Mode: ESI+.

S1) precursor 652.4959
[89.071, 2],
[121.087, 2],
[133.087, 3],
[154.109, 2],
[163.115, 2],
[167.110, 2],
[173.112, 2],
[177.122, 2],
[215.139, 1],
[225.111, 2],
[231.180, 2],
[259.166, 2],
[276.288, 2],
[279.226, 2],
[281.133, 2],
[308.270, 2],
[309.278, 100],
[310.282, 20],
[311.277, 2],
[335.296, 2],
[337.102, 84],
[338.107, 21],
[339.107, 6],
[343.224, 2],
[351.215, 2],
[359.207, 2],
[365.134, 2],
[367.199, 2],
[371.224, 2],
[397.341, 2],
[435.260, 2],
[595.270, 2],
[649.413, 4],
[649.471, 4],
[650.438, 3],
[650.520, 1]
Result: [M+NH4]+ of C34H66O10; a weak lead is CCCCCCCCC=CCCCCCCCC(=O)OCCOCCOCCOCCOCCOCCOCCOCCO or something close to it. Observed at 532 s.

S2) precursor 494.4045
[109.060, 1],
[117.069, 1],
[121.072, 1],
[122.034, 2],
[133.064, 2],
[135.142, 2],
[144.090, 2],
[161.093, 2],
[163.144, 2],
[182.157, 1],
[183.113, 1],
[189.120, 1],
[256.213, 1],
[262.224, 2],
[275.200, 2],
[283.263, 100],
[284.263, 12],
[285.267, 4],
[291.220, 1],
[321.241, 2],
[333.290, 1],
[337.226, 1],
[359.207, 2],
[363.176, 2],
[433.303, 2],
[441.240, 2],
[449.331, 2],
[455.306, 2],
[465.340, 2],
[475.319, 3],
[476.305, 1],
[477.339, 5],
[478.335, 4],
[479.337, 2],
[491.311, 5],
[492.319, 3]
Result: Ion formula C26H56NO7+; adduct and structure open. Much of the strong signal is not assigned to this ion. Observed at 533 s.

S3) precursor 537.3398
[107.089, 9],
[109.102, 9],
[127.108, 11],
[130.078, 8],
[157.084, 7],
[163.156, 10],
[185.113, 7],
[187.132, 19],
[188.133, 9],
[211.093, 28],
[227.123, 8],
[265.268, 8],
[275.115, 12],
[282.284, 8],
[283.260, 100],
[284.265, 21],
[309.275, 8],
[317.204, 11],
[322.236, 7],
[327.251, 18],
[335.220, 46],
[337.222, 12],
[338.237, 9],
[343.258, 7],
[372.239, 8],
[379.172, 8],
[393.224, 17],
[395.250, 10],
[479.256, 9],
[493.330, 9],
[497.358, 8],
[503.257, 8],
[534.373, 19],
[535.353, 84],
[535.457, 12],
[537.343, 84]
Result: Tentative composition C30H49O8+. Much of the strong signal is not assigned to this ion. Observed at 533 s.

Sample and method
Species: Homo sapiens
Mass spectrometer: maXis
Study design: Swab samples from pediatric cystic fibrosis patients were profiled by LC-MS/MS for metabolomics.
Clinical group: pediatric cystic fibrosis
Method: maXis LC-MS/MS
Project: Pediatric CF samples
Accession: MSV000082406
